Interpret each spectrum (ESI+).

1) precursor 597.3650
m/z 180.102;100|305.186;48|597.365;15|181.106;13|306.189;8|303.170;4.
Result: Likely Stercobilinogen, CCC1C(=O)NC(Cc2[nH]c(Cc3[nH]c(CC4NC(=O)C(C)C4CC)c(C)c3CCC(=O)O)c(CCC(=O)O)c2C)C1C (C33H48N4O6, [M+H]+). RT = 4.8 min.
Structure candidates for C33H48N4O6 [M+H]+, most likely first: Stercobilinogen, CCC1C(=O)NC(Cc2[nH]c(Cc3[nH]c(CC4NC(=O)C(C)C4CC)c(C)c3CCC(=O)O)c(CCC(=O)O)c2C)C1C, p=0.72 | something else, p=0.28

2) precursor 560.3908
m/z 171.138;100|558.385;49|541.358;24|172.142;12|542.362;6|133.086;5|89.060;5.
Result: Low-mass fragments fit 171.138 C10H19O2+, 89.060 C4H9O2+. Formula: undetermined. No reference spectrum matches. RT = 5.0 min

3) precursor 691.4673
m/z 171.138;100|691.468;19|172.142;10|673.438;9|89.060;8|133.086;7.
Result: Likely CCCCCCCC(=O)OCCOCCOCCOCCOCCOCCOCCOCCOCCOCCOCCOCCO (C32H64O14, [M+NH4]+). The selected precursor is its M+1 isotope peak. RT = 5.0 min

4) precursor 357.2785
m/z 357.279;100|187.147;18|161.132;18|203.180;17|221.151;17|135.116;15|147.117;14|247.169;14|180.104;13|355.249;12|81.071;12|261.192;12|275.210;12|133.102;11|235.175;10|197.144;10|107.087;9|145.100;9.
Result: Ion formula C24H37O2+; adduct and structure open. RT = 4.8 min

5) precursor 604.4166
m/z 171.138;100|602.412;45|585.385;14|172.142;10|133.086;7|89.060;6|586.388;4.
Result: Low-mass fragments fit 171.138 C10H19O2+, 89.060 C4H9O2+. Formula: undetermined. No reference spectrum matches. RT = 5.0 min

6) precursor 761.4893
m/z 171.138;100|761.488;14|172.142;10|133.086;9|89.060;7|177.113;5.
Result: Tentatively CCCCCCCC(=O)OCCOCCOCCOCCOCCOCCOCCOCCOCCOCCOCCOCCOCCOCCO (C36H72O16, [M+H]+). RT = 5.1 min.
Structure candidates for C36H72O16 [M+H]+, most likely first: CCCCCCCC(=O)OCCOCCOCCOCCOCCOCCOCCOCCOCCOCCOCCOCCOCCOCCO, p=0.70 | CCCCC(CC)C(=O)OCCOCCOCCOCCOCCOCCOCCOCCOCCOCCOCCOCCOCCOCCO, p=0.06 | something else, p=0.24

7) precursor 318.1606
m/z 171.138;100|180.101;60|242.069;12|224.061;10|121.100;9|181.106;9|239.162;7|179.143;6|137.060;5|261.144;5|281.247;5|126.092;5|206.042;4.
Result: Formula: undetermined. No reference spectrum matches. RT = 4.8 min

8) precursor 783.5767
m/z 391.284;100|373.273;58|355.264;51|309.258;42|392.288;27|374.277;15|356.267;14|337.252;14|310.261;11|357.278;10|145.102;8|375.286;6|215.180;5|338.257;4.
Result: [M+H]+ of C48H78O8; a weak lead is CC(CCC(=O)O)C1CCC2C3C(O)CC4CC(OC(=O)CCC(C)C5CCC6C7C(O)CC8CC(O)CCC8(C)C7CC(O)C56C)CCC4(C)C3CCC12C or something close to it. This scan alone may not settle the call. RT = 5.1 min.
Structure candidates for C48H78O8 [M+H]+, most likely first: CC(CCC(=O)O)C1CCC2C3C(O)CC4CC(OC(=O)CCC(C)C5CCC6C7C(O)CC8CC(O)CCC8(C)C7CC(O)C56C)CCC4(C)C3CCC12C, p=0.27 | CC(CCC(=O)OC1CCC2(C)C(C1)CC(O)C1C2CC(O)C2(C)C(C(C)CCC(=O)O)CCC12)C1CCC2C3CCC4CC(O)CCC4(C)C3CC(O)C12C, p=0.07 | CC(CCC(=O)OC1CCC2(C)C(C1)CC(O)C1C2CC(O)C2(C)C(C(C)CCC(=O)O)CCC12)C1CCC2C3C(O)CC4CC(O)CCC4(C)C3CCC12C, p=0.05 | something else, p=0.61

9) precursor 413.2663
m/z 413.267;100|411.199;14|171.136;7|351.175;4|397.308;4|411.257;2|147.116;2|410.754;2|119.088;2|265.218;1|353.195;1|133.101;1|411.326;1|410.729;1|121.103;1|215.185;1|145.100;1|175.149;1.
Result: Ion formula probably C24H38NaO4+. RT = 5.1 min

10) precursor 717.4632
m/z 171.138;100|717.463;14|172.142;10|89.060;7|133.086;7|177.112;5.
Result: Likely CCCCCCCC(=O)OCCOCCOCCOCCOCCOCCOCCOCCOCCOCCOCCOCCOCCO (C34H68O15, [M+H]+). RT = 5.0 min.
Structure candidates for C34H68O15 [M+H]+, most likely first: CCCCCCCC(=O)OCCOCCOCCOCCOCCOCCOCCOCCOCCOCCOCCOCCOCCO, p=0.75 | something else, p=0.25

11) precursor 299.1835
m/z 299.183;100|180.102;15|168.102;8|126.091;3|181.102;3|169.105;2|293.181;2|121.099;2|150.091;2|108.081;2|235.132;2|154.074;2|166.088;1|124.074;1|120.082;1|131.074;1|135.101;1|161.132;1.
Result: Low-mass fragments fit 150.091 C9H12NO+, 126.091 C7H12NO+, 108.081 C7H10N+. Formula: undetermined. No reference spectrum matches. RT = 4.8 min

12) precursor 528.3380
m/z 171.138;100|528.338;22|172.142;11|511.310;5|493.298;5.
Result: Tentatively CCCCCCCC(=O)OCCOCCOCCOCCOCCOCCOCCOCC(=O)O (C24H46O11, [M+NH4]+). RT = 5.0 min.
Structure candidates for C24H46O11 [M+NH4]+, most likely first: CCCCCCCC(=O)OCCOCCOCCOCCOCCOCCOCCOCC(=O)O, p=0.62 | CCCCC(CC)C(=O)OCCOCCOCCOCCOCCOCCOCCOCC(=O)O, p=0.06 | something else, p=0.32

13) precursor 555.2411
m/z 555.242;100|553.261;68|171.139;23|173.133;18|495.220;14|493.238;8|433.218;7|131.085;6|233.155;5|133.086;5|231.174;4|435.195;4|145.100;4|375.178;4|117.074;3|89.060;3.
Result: Neutral losses: C2H4O2 to 495.220. Ion formula probably C25H40NaO12+. Another ion of the same compound would help confirm this. RT = 5.1 min

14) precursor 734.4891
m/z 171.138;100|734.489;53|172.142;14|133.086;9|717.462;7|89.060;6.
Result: Likely CCCCCCCC(=O)OCCOCCOCCOCCOCCOCCOCCOCCOCCOCCOCCOCCOCCO (C34H68O15, [M+NH4]+). RT = 5.1 min.
Structure candidates for C34H68O15 [M+NH4]+, most likely first: CCCCCCCC(=O)OCCOCCOCCOCCOCCOCCOCCOCCOCCOCCOCCOCCOCCO, p=0.74 | CCCCC(CC)C(=O)OCCOCCOCCOCCOCCOCCOCCOCCOCCOCCOCCOCCOCCO, p=0.04 | something else, p=0.22

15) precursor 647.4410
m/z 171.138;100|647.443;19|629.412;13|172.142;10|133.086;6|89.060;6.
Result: Low-mass fragments fit 171.138 C10H19O2+, 89.060 C4H9O2+. Tentative formulas, best first: C40H59N2O5+ (score 0.44, explains 69%). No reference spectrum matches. RT = 5.0 min

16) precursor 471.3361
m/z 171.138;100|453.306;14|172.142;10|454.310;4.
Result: Low-mass fragments fit 171.138 C10H19O2+. Tentative formulas, best first: C24H47N4O3S+ (score 0.23, explains 71%). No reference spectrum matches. RT = 5.0 min

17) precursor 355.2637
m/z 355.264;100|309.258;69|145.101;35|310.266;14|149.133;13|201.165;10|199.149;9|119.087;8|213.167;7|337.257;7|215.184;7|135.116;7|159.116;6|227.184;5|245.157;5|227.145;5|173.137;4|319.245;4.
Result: Neutral losses: CH2O2 to 309.258. Ion formula C24H35O2+; adduct and structure open. This scan alone may not settle the call. RT = 5.1 min

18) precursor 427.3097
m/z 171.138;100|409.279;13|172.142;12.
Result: Low-mass fragments fit 171.138 C10H19O2+. Tentative formulas, best first: C22H43N4O2S+ (score 0.21, explains 55%). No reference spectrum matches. RT = 4.9 min

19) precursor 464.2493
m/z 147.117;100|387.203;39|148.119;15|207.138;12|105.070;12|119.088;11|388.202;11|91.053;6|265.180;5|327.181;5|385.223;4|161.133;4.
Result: Ion formula probably C21H38NO10+. RT = 4.9 min

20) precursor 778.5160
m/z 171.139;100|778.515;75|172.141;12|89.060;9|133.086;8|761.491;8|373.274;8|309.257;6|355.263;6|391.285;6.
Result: Likely CCCCCCCC(=O)OCCOCCOCCOCCOCCOCCOCCOCCOCCOCCOCCOCCOCCOCCO (C36H72O16, [M+NH4]+). RT = 5.1 min.
Structure candidates for C36H72O16 [M+NH4]+, most likely first: CCCCCCCC(=O)OCCOCCOCCOCCOCCOCCOCCOCCOCCOCCOCCOCCOCCOCCO, p=0.71 | CCCCC(CC)C(=O)OCCOCCOCCOCCOCCOCCOCCOCCOCCOCCOCCOCCOCCOCCO, p=0.04 | something else, p=0.25

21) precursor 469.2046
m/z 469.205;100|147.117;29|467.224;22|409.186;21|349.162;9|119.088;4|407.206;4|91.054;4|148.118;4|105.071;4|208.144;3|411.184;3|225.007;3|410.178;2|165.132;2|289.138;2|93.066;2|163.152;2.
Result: Ion formula probably C21H34NaO10+. This scan alone may not settle the call. RT = 4.9 min

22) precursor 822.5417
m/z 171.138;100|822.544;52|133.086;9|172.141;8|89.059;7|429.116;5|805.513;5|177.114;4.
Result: Likely CCCCCCCC(=O)OCCOCCOCCOCCOCCOCCOCCOCCOCCOCCOCCOCCOCCOCCOCCO (C38H76O17, [M+NH4]+). RT = 5.1 min.
Structure candidates for C38H76O17 [M+NH4]+, most likely first: CCCCCCCC(=O)OCCOCCOCCOCCOCCOCCOCCOCCOCCOCCOCCOCCOCCOCCOCCO, p=0.73 | CCCCC(CC)C(=O)OCCOCCOCCOCCOCCOCCOCCOCCOCCOCCOCCOCCOCCOCCOCCO, p=0.04 | something else, p=0.23

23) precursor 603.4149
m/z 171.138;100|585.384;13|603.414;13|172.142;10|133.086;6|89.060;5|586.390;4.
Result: Low-mass fragments fit 171.138 C10H19O2+. Tentative formulas, best first: C38H55N2O4+ (score 0.56, explains 76%). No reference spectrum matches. RT = 5.0 min

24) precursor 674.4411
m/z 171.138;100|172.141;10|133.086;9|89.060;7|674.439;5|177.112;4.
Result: Low-mass fragments fit 171.138 C10H19O2+, 89.060 C4H9O2+. Formula: undetermined. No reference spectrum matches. RT = 5.0 min

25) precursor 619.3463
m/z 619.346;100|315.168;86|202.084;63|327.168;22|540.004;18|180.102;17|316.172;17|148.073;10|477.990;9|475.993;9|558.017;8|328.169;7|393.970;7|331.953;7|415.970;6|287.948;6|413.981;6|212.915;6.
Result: Tentatively Stercobilinogen, CCC1C(=O)NC(Cc2[nH]c(Cc3[nH]c(CC4NC(=O)C(C)C4CC)c(C)c3CCC(=O)O)c(CCC(=O)O)c2C)C1C (C33H48N4O6, [M+Na]+). RT = 4.8 min.
Structure candidates for C33H48N4O6 [M+Na]+, most likely first: Stercobilinogen, CCC1C(=O)NC(Cc2[nH]c(Cc3[nH]c(CC4NC(=O)C(C)C4CC)c(C)c3CCC(=O)O)c(CCC(=O)O)c2C)C1C, p=0.69 | something else, p=0.31

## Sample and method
Species: Homo sapiens
Mass spectrometer: maXis
Study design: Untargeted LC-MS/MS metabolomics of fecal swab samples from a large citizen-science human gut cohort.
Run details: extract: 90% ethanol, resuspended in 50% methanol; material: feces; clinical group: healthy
Title: AmericanGut3K dataset
